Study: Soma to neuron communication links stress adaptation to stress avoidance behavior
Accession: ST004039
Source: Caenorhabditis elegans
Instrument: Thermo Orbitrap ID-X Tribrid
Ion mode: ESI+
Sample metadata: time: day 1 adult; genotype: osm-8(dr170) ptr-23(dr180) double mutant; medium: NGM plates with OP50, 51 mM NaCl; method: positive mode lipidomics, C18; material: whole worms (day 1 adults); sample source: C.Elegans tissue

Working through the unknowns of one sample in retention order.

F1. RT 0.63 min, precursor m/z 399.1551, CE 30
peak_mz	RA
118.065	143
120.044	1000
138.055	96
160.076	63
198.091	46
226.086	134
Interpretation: [M+H]+ of C21H22N2O6; best candidate, uncertain: Nc1ccccc1C(=O)OCC1OC(n2ccc3ccccc32)C(O)C(O)C1O. Confidence 0.66.
Peak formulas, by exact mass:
- m/z 226.086 C14H12NO2+
- m/z 198.091 C13H12NO+
- m/z 160.076 C10H10NO+
- m/z 138.055 C7H8NO2+
- m/z 120.044 C7H6NO+
- m/z 118.065 C8H8N+
Candidates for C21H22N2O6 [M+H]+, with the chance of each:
- Nc1ccccc1C(=O)OCC1OC(n2ccc3ccccc32)C(O)C(O)C1O (0.66)
- other (0.34)

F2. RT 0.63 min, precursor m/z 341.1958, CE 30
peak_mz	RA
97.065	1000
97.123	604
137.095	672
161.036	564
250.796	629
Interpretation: Best ion formula, uncertain: C18H29O6+.

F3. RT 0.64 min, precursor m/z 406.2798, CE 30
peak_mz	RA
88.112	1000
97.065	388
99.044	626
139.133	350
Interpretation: Best ion formula, uncertain: C20H40NO7+. Confidence 0.87. The spectrum may be mixed.
Peak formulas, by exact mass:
- m/z 99.044 C5H7O2+
- m/z 97.065 C6H9O+
- m/z 88.112 C5H14N+

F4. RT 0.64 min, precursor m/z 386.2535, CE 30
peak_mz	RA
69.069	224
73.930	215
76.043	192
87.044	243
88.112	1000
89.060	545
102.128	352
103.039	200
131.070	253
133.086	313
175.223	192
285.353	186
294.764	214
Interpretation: Best ion formula, uncertain: C20H36NO6+. Confidence 0.79. The spectrum may be mixed.
Peak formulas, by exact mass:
- m/z 133.086 C6H13O3+
- m/z 131.070 C6H11O3+
- m/z 103.039 C4H7O3+
- m/z 102.128 C6H16N+
- m/z 89.060 C4H9O2+
- m/z 88.112 C5H14N+
- m/z 87.044 C4H7O2+
- m/z 69.069 C5H9+
Candidates, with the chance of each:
- 19-oxo-1,4,7,10,13-pentaoxacyclotetracosane-18-carbonitrile, N#CC1CCCCOCCOCCOCCOCCOCCCCCC1=O as [M+H]+ (0.07)
- Platenolide A, CCC1CC(C)C(=O)C=CC=CCC(C)OC(=O)CC(O)C(OC)C1O as [M+NH4]+ (0.03)
- other (0.90)

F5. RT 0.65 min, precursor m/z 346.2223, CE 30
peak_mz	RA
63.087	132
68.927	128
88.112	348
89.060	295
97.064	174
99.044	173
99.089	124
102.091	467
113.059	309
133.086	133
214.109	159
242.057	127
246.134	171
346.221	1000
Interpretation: Best ion formula, uncertain: C17H32NO6+. A better scan would help confirm this. Confidence 0.71.
Peak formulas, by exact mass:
- m/z 346.221 precursor
- m/z 246.134 C11H20NO5+
- m/z 133.086 C6H13O3+
- m/z 113.059 C6H9O2+
- m/z 102.091 C5H12NO+
- m/z 99.044 C5H7O2+
- m/z 97.064 C6H9O+
- m/z 89.060 C4H9O2+
- m/z 88.112 C5H14N+

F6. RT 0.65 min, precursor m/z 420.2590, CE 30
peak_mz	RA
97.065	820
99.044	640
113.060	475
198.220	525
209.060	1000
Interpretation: Best ion formula, uncertain: C20H38NO8+. Confidence 0.71.
Peak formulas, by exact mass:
- m/z 113.060 C6H9O2+
- m/z 99.044 C5H7O2+
- m/z 97.065 C6H9O+

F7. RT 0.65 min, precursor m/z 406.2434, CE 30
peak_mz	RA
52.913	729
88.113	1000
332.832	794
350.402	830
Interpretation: Best ion formula, uncertain: C19H36NO8+. A better scan would help confirm this. Some main peaks are unassigned, so the spectrum may be mixed.

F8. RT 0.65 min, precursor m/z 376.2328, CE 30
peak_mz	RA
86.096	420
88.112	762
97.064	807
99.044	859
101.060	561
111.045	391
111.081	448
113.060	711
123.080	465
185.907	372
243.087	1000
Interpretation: Best ion formula, uncertain: C18H34NO7+. A better scan would help confirm this. Confidence 0.80.
Peak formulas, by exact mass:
- m/z 123.080 C8H11O+
- m/z 113.060 C6H9O2+
- m/z 111.081 C7H11O+
- m/z 101.060 C5H9O2+
- m/z 99.044 C5H7O2+
- m/z 97.064 C6H9O+
- m/z 88.112 C5H14N+
- m/z 86.096 C5H12N+
